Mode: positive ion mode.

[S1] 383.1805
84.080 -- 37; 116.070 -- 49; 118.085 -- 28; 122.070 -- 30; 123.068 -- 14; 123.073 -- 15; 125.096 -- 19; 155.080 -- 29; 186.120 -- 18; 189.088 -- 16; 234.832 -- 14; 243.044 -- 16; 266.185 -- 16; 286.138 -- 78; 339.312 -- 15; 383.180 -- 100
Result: By mass alone: 118.085 C5H12NO2+, 116.070 C5H10NO2+, 84.080 C5H10N+. Often a marker: 84.080 (lysine or pipecolate immonium); isomers are possible. Formula: undetermined. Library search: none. Observed at 43 s. CE 27.

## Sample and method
Organism: Helicoverpa armigera
Mass spectrometer: Thermo Fusion Tribrid Orbitrap
Time: early response (0.5-6 h)
Treatment: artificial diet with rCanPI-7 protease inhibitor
Medium: artificial diet
Method: positive mode
Material: whole larvae
Sample: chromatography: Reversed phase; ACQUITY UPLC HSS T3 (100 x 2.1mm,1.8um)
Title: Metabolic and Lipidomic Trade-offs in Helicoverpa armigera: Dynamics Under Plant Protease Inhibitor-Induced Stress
